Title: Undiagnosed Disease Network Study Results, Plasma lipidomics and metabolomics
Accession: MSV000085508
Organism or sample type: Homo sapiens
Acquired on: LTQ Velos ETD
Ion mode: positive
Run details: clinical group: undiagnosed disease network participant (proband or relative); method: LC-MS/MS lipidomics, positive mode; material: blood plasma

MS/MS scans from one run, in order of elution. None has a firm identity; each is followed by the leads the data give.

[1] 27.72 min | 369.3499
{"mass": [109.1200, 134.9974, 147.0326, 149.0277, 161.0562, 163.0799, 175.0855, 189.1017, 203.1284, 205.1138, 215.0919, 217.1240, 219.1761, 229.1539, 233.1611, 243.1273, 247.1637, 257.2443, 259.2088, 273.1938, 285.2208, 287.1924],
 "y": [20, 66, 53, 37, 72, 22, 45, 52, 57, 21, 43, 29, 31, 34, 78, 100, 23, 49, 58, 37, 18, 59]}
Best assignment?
Composition C27H45+; not identified further. This scan alone may not settle the call. Much of the strong signal is not assigned to this ion.

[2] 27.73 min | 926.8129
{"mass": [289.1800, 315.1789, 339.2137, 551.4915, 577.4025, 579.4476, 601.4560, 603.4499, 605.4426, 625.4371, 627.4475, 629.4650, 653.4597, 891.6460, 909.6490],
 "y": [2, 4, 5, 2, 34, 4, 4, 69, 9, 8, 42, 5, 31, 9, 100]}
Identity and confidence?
Ion formula probably C59H108NO6+. Much of the strong signal is not assigned to this ion.

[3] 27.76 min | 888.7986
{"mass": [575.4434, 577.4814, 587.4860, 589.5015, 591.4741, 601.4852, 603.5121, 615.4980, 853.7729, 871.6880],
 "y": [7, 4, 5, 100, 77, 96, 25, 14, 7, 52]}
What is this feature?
Ion formula probably C56H106NO6+. Much of the strong signal is not assigned to this ion.

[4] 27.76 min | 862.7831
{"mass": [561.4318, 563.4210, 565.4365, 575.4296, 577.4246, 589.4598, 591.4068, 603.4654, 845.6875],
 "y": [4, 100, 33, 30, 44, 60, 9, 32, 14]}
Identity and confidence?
Ion formula probably C54H104NO6+. This scan alone may not settle the call. Much of the strong signal is not assigned to this ion.

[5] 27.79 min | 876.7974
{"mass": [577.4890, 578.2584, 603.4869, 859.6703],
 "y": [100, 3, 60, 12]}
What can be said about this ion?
Composition C55H106NO6+; not identified further. This scan alone may not settle the call. Much of the strong signal is not assigned to this ion.

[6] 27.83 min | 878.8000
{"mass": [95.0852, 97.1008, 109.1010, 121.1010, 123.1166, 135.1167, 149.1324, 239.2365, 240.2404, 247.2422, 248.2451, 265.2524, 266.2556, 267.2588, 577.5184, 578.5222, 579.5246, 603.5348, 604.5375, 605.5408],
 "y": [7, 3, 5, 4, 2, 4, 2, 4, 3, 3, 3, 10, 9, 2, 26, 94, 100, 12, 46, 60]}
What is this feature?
Ion formula probably C55H106NO6+. The selected precursor is its M+2 isotope peak.

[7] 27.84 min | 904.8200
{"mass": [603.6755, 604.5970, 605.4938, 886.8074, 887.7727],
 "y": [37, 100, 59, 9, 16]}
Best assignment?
Ion formula probably C57H108NO6+. The selected precursor is its M+2 isotope peak.

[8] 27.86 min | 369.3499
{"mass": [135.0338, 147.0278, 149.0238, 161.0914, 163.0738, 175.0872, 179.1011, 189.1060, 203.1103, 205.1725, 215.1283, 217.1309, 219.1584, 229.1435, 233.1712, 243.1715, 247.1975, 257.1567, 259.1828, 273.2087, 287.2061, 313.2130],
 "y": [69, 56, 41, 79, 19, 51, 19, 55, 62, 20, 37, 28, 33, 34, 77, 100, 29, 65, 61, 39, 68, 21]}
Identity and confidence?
Composition C27H45+; not identified further. This scan alone may not settle the call. Much of the strong signal is not assigned to this ion.

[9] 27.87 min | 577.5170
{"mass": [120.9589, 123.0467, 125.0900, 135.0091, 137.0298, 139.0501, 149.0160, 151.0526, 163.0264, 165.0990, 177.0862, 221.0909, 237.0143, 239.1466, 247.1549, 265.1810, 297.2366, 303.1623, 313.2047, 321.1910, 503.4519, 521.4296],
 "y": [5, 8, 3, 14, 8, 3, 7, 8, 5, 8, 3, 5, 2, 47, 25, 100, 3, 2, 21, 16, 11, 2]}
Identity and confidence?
Composition C37H69O4+; not identified further. This scan alone may not settle the call.

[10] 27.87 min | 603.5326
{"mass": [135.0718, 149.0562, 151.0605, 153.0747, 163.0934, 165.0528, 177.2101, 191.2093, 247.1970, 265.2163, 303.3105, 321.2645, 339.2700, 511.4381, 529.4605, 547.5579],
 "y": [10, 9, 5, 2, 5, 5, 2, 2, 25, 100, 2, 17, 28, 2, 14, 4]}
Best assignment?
Likely formula C39H72O5 ([M+H-H2O]+, ion C39H71O4+). Class: Glycerolipids. This scan alone may not settle the call. (p = 0.90).
Peak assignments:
m/z 265.2163 C17H29O2+
m/z 529.4605 C35H61O3+ (loss of C4H10O)

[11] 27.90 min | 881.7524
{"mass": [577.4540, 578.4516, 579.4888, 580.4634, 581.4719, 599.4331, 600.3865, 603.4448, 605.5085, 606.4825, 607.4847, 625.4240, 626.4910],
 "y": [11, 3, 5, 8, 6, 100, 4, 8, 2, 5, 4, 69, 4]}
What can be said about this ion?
Composition C55H102NaO6+; not identified further. This scan alone may not settle the call.

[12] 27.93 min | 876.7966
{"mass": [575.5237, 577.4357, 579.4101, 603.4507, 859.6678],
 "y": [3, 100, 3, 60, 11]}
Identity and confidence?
Ion formula probably C55H106NO6+. Much of the strong signal is not assigned to this ion.

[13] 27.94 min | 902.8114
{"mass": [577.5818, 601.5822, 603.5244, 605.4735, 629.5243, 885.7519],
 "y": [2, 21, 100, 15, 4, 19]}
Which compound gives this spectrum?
Composition C57H108NO6+; not identified further. This scan alone may not settle the call.

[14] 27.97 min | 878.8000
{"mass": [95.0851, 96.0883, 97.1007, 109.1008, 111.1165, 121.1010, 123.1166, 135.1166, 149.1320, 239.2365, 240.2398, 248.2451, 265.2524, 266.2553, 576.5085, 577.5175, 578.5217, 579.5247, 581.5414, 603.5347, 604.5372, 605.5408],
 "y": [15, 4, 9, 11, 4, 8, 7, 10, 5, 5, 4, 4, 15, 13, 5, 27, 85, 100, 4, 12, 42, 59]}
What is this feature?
Ion formula probably C55H106NO6+. The selected precursor is its M+2 isotope peak.

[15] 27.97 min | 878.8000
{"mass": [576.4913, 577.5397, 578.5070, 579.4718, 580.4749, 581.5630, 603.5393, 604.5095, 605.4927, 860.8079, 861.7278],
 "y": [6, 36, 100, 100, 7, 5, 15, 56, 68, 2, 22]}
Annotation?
Ion formula probably C55H106NO6+. The selected precursor is its M+2 isotope peak.

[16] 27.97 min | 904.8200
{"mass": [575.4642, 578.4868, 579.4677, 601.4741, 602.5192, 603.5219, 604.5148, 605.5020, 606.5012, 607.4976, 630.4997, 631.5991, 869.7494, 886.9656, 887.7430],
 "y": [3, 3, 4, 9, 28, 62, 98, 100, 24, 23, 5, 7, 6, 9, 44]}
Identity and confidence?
Ion formula probably C57H108NO6+. The selected precursor is its M+2 isotope peak.

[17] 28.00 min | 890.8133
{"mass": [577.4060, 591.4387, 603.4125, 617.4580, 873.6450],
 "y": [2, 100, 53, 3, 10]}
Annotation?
Ion formula probably C56H108NO6+. Much of the strong signal is not assigned to this ion.

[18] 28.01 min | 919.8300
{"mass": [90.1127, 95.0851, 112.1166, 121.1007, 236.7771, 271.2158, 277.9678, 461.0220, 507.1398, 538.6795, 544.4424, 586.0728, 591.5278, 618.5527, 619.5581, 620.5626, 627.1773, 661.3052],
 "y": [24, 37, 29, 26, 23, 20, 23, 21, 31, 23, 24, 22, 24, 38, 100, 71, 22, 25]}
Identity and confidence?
Ion formula probably C57H109N2O6+. The selected precursor is its M+2 isotope peak. (p = 0.51)

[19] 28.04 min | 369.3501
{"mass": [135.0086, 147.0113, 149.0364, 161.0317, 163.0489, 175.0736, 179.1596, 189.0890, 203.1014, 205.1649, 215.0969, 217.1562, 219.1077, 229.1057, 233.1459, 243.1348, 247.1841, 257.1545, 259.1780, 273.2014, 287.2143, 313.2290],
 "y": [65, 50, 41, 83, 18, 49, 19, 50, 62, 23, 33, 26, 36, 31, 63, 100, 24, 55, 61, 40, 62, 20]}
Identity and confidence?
Composition C27H45+; not identified further. This scan alone may not settle the call. Much of the strong signal is not assigned to this ion.

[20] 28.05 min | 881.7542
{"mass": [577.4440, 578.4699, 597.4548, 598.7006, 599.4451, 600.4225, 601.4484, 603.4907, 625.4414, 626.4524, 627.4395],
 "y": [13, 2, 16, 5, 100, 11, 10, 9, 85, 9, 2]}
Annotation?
Composition C55H102NaO6+; not identified further. This scan alone may not settle the call. Much of the strong signal is not assigned to this ion.

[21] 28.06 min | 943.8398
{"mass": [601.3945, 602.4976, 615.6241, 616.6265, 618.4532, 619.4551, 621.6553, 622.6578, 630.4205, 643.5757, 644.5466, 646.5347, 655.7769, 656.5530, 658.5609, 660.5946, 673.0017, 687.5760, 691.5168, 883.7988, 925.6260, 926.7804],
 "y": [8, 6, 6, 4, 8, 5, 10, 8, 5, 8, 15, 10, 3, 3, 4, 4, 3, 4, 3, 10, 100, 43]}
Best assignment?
Ion formula probably C59H111N2O6+. This ion alone may not settle the call. Much of the strong signal is not assigned to this ion.

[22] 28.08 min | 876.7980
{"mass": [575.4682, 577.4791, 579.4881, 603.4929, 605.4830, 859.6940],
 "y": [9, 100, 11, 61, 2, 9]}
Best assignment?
Ion formula probably C55H106NO6+.
Peak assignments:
m/z 577.4791 C36H65O5+
